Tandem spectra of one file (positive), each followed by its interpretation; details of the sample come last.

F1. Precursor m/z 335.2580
{"ms2": [[79.0550,15,"C6H7+"],[81.0705,38,"C6H9+"],[89.0426,14],[93.0704,14,"C7H9+"],[95.0862,13,"C7H11+"],[105.0705,13,"C8H9+"],[107.0861,15,"C8H11+"],[119.0858,12,"C9H11+"],[121.1014,12,"C9H13+"],[131.0859,14,"C10H11+"],[133.1014,13],[275.2364,19],[303.2318,100],[335.2581,47,"precursor"]]}
Call: Likely formula C21H34O3 ([M+H]+, ion C21H35O3+). RT = 11.0 min

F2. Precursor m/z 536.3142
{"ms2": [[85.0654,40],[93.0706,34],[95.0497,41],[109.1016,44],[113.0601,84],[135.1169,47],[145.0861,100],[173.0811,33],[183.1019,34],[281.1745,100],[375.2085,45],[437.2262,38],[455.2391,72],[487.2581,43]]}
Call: Fragments with one fitting formula: 135.1169 C10H15+, 113.0601 C6H9O2+, 109.1016 C8H13+, 95.0497 C6H7O+, 93.0706 C7H9+, 85.0654 C5H9O+. No confident formula. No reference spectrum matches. RT = 11.0 min

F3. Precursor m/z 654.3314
{"ms2": [[83.0498,9,"C5H7O+"],[95.0861,4,"C7H11+"],[105.0702,3],[107.0856,3],[147.1172,19,"C11H15+"],[181.0868,3],[239.0469,9,"C11H12O4P+"],[337.0241,45,"C11H15O8P2+"],[393.0851,20],[413.0511,4],[469.1171,15],[525.1801,46,"C25H35O8P2+ (C8H19N lost)"],[581.2431,100,"C29H43O8P2+ (C4H11N lost)"],[637.3053,81,"C33H51O8P2+ (NH3 lost)"]]}
Call: Tentatively CC(C)(C)c1ccc(OP2(=O)OCC3(CO2)COP(=O)(Oc2ccc(C(C)(C)C)cc2C(C)(C)C)OC3)c(C(C)(C)C)c1 (C33H50O8P2, [M+NH4]+). Likely class: Organic phosphoric acids and derivatives. RT = 11.0 min.
Structure candidates for C33H50O8P2 [M+NH4]+, most likely first: CC(C)(C)c1ccc(OP2(=O)OCC3(CO2)COP(=O)(Oc2ccc(C(C)(C)C)cc2C(C)(C)C)OC3)c(C(C)(C)C)c1: 66%; something else: 34%

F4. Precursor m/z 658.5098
{"ms2": [[83.0863,5,"C6H11+"],[85.1017,13,"C6H13+"],[87.0445,6,"C4H7O2+"],[89.0603,100,"C4H9O2+"],[92.0118,5],[95.0864,5,"C7H11+"],[109.1008,4,"C8H13+"],[117.0919,8,"C6H13O2+"],[119.0858,6,"C9H11+"],[133.0859,62],[164.9314,6],[177.1124,11,"C8H17O4+"],[457.9565,6]]}
Call: Tentatively C13-Alcohol-10-ethoxylate, CCCCCCCCCCCCCOCCOCCOCCOCCOCCOCCOCCOCCOCCOCCO or a related isomer (C33H68O11, [M+NH4]+). Likely class: Organooxygen compounds. RT = 11.0 min.
Structure candidates for C33H68O11 [M+NH4]+, most likely first: C13-Alcohol-10-ethoxylate, CCCCCCCCCCCCCOCCOCCOCCOCCOCCOCCOCCOCCOCCOCCO: 41%; CC(C)CCCCCCCCCCOCCOCCOCCOCCOCCOCCOCCOCCOCCOCCO: 5%; something else: 54%

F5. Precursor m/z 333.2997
{"ms2": [[81.0705,7,"C6H9+"],[83.0862,5,"C6H11+"],[85.1017,65,"C6H13+"],[89.0603,100],[95.0860,8,"C7H11+"],[97.1015,7,"C7H13+"],[107.0707,6,"C4H11O3+"],[123.1170,6,"C9H15+"],[133.0857,15],[133.1017,5],[151.0966,56,"C6H15O4+ (C13H26 lost)"],[209.1314,6],[273.8157,5],[283.2071,5]]}
Call: Tentatively 2-[2-(2-tridecoxyethoxy)ethoxy]ethanol, CCCCCCCCCCCCCOCCOCCOCCO or a related isomer (C19H40O4, [M+H]+). Likely class: Organooxygen compounds. RT = 11.1 min.
Structure candidates for C19H40O4 [M+H]+, most likely first: 2-[2-(2-tridecoxyethoxy)ethoxy]ethanol, CCCCCCCCCCCCCOCCOCCOCCO: 60%; 2-[2-[2-(11-methyldodecoxy)ethoxy]ethoxy]ethanol, CC(C)CCCCCCCCCCOCCOCCOCCO: 4%; something else: 36%

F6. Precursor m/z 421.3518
{"ms2": [[81.0705,6,"C6H9+"],[83.0861,10,"C6H11+"],[85.1019,20,"C6H13+"],[89.0603,100],[95.0864,5,"C7H11+"],[97.1014,7,"C7H13+"],[107.0861,6,"C8H11+"],[109.1014,8,"C8H13+"],[133.0861,44],[171.1381,37,"C10H19O2+"],[172.1412,33],[173.0964,7],[197.1323,6],[239.1495,11,"C10H23O6+ (C13H26 lost)"]]}
Call: Likely formula C23H48O6 ([M+H]+, ion C23H49O6+). RT = 11.1 min.
Structure candidates for C23H48O6 [M+H]+, most likely first: 2-[2-[2-[2-(2-tridecoxyethoxy)ethoxy]ethoxy]ethoxy]ethanol, CCCCCCCCCCCCCOCCOCCOCCOCCOCCO: 26%; something else: 74%

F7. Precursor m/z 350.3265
{"ms2": [[85.1018,19,"C6H13+"],[89.0603,100],[107.0709,6,"C4H11O3+"],[133.0861,32],[151.0966,72,"C6H15O4+ (C13H29N lost)"],[262.1889,5],[318.2142,3],[333.2997,22]]}
Call: Tentatively 2-[2-(2-tridecoxyethoxy)ethoxy]ethanol, CCCCCCCCCCCCCOCCOCCOCCO or a related isomer (C19H40O4, [M+NH4]+). Likely class: Organooxygen compounds. RT = 11.1 min.
Structure candidates for C19H40O4 [M+NH4]+, most likely first: 2-[2-(2-tridecoxyethoxy)ethoxy]ethanol, CCCCCCCCCCCCCOCCOCCOCCO: 56%; something else: 44%

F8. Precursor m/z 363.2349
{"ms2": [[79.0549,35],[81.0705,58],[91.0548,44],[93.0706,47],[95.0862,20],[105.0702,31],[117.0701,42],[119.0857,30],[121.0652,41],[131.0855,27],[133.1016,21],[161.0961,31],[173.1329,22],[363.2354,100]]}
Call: Candidate ion formulas, none certain: C22H35O2S+, score 0.83. Assuming C22H35O2S+: peaks explained: 173.1329 C13H17+, 161.0961 C11H13O+, 131.0855 C10H11+, 121.0652 C8H9O+, 119.0857 C9H11+, 117.0701 C9H9+, 105.0702 C8H9+, 95.0862 C7H11+, 93.0706 C7H9+, 91.0548 C7H7+, 81.0705 C6H9+, 79.0549 C6H7+. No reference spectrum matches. RT = 11.2 min

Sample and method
Source given for the study: environmental samples
Mass spectrometer: Q Exactive
Preparation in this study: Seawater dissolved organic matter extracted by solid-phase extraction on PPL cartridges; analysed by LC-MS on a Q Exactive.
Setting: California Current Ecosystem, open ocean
Extract: solid-phase extraction, PPL cartridge
Material: seawater dissolved organic matter
Title: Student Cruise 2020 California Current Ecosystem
Keywords: DOM, Ocean, CCE
